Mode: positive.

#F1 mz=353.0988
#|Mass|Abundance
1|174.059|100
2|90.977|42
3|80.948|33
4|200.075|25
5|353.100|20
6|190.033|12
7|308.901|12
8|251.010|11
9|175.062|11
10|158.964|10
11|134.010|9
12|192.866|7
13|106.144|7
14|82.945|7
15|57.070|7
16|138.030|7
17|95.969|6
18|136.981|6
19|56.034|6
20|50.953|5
Low-mass fragments fit 138.030 C5H4N3O2+, 57.070 C4H9+. Formula: undetermined. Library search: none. Retention 5.5 min.

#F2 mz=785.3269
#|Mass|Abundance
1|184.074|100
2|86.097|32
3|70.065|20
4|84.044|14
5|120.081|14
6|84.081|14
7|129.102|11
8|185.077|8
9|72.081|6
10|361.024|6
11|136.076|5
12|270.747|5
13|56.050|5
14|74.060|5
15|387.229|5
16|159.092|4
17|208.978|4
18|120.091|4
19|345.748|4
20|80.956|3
Low-mass fragments fit 136.076 C8H10NO+, 129.102 C6H13N2O+, 120.081 C8H10N+, 86.097 C5H12N+, 84.081 C5H10N+, 84.044 C4H6NO+, 72.081 C4H10N+, 70.065 C4H8N+. Often a marker: 70.065 (proline immonium); isomers are possible. Formula: undetermined. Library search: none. Retention 5.1 min.

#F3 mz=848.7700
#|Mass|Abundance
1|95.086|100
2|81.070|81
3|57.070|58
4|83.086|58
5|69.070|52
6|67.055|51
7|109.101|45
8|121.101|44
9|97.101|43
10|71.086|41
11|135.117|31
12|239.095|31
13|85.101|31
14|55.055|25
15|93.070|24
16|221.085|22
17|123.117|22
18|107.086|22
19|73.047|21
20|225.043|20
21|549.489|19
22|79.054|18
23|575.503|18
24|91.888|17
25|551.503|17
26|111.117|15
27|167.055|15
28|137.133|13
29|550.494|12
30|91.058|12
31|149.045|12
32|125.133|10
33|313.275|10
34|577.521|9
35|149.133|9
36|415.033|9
Tentative composition C53H102NO6+. Retention 8.2 min.
Fragment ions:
  577.521: C37H69O4+
  575.503: C37H67O4+
  551.503: C35H67O4+
  549.489: C35H65O4+
  313.275: C19H37O3+
  167.055: C5H11O6+
  149.133: C11H17+
  149.045: C5H9O5+
  137.133: C10H17+
  135.117: C10H15+
  125.133: C9H17+
  123.117: C9H15+
  121.101: C9H13+
  111.117: C8H15+
  109.101: C8H13+
  107.086: C8H11+
  97.101: C7H13+
  95.086: C7H11+
  93.070: C7H9+
  85.101: C6H13+
  83.086: C6H11+
  81.070: C6H9+
  79.054: C6H7+
  71.086: C5H11+
  69.070: C5H9+
  67.055: C5H7+
  57.070: C4H9+
  55.055: C4H7+

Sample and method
Organism: Homo sapiens
MS platform: Q Exactive
Study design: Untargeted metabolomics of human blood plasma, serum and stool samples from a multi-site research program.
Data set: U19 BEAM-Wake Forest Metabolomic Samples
